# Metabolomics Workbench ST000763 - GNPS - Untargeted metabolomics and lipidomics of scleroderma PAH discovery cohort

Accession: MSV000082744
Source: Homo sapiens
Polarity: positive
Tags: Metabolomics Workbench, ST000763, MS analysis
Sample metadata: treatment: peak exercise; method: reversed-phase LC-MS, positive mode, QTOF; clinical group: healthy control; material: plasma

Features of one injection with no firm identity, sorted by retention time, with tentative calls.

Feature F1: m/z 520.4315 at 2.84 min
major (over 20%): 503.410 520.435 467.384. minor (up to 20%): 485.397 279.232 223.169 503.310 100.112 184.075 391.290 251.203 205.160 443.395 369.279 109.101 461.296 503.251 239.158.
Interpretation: Losses from the precursor: H2O + NH3 to 485.397. Small ions: 100.112 C6H14N+. Ranked ion formulas (unconfirmed): C32H58NO4+ (56% of fragment height). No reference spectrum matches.

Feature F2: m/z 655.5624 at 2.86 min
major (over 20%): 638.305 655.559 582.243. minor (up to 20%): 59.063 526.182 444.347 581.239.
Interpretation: Best ion formula, uncertain: C38H75N2O6+. This ion alone may not settle the call. Much of the strong signal is not assigned to this ion.

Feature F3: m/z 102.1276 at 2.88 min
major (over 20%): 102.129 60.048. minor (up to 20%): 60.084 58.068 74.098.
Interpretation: Best ion formula, uncertain: C6H16N+.

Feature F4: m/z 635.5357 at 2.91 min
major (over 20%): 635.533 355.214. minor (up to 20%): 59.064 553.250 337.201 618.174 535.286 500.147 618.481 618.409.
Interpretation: Best ion formula, uncertain: C38H71N2O5+. This ion alone may not settle the call.

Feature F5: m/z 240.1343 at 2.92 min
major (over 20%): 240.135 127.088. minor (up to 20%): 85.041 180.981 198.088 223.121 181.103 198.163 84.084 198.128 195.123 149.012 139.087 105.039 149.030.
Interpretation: Losses from the precursor: C3H6 to 198.088. Small ions: 127.088 C6H11N2O+, 85.041 C3H5N2O+. Ranked ion formulas (unconfirmed): C11H18N3O3+ (39% of fragment height). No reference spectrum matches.

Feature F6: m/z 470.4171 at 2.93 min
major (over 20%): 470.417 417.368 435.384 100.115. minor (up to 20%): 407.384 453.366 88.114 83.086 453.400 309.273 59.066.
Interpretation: The ion is C28H56NO4+. This scan alone may not settle the call.

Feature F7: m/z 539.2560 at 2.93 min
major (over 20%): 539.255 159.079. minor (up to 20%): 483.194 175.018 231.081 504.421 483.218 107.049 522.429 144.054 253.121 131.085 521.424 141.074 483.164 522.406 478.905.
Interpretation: Losses from the precursor: C4H8 to 483.194. Small ions: 131.085 C10H11+. No formula scored well. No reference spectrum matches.

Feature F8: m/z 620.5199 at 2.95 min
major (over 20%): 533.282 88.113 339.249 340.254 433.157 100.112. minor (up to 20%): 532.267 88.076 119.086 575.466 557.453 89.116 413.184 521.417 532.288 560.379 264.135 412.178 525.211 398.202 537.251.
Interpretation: Losses from the precursor: C2H7N to 575.466. Best ion formula, uncertain: C38H70NO5+. This ion alone may not settle the call.

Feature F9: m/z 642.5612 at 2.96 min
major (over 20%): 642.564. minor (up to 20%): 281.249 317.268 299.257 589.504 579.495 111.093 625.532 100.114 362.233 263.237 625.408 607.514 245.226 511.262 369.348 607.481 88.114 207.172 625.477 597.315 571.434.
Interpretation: Ranked ion formulas (unconfirmed): C38H76NO6+ (56% of fragment height). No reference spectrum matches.

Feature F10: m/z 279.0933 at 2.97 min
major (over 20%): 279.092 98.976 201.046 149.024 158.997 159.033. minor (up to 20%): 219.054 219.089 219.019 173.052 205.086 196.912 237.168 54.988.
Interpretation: Losses from the precursor: C6H6 to 201.046. The ion is C18H16OP+. Much of the strong signal is not assigned to this ion.

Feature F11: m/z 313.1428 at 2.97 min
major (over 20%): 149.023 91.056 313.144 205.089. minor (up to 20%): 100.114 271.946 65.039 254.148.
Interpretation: The ion is C19H21O4+. This scan alone may not settle the call.

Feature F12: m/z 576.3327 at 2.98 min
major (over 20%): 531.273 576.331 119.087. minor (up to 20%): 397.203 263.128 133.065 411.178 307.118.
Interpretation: Small ions: 119.087 C9H11+. Ranked ion formulas (unconfirmed): C35H46NO6+ (96% of fragment height). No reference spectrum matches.

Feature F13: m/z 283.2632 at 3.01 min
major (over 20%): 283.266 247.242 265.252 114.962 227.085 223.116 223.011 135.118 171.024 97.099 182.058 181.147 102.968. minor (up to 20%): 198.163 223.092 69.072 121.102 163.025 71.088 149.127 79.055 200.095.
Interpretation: Losses from the precursor: H2O to 265.252, 2 H2O to 247.242. Small ions: 79.055 C6H7+. No formula scored well. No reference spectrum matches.

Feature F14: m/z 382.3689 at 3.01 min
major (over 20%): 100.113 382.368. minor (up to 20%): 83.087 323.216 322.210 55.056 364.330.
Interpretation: Best ion formula, uncertain: C24H48NO2+. This scan alone may not settle the call. (p = 0.73)

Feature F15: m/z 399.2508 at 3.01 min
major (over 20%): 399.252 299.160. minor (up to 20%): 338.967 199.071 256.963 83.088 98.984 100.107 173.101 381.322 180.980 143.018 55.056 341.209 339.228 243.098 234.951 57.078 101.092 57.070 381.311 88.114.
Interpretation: Peaks explained: 341.209 C15H34O6P+, 339.228 C16H36O5P+, 299.160 C12H28O6P+, 243.098 C8H20O6P+, 98.984 H4O4P+. Likely Tri(butoxyethyl)phosphate, CCCCOCCOP(=O)(OCCOCCCC)OCCOCCCC (C18H39O7P, [M+H]+).

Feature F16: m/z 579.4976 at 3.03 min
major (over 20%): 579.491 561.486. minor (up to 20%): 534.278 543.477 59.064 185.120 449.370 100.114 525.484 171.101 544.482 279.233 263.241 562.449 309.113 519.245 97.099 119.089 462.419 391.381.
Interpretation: Losses from the precursor: H2O to 561.486, 2 H2O to 543.477. No formula scored well. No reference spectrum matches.

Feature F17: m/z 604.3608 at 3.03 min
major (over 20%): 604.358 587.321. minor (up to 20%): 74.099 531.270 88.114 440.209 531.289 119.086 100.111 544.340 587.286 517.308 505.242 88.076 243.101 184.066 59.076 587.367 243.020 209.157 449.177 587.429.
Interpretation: Small ions: 119.086 C9H11+, 100.111 C6H14N+, 88.076 C4H10NO+. No formula scored well. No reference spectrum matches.

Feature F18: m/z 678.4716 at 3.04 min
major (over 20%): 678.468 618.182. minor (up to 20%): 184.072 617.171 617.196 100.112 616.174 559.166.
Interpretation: Best ion formula, uncertain: C35H69NO9P+.

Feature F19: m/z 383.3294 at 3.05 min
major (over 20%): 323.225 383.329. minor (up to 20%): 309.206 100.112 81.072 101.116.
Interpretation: Best ion formula, uncertain: C27H43O+. The call may need more than this one scan.

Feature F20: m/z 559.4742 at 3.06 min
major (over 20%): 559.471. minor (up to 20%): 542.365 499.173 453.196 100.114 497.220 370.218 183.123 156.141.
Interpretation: Best ion formula, uncertain: C36H63O4+. This scan alone may not settle the call.

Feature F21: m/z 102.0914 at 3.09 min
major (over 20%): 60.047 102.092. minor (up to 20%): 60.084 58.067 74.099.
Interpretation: Best ion formula, uncertain: C5H12NO+.

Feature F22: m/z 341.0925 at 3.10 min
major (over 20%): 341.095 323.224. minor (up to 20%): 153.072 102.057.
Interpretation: Best ion formula, uncertain: C19H18O4P+. This scan alone may not settle the call.
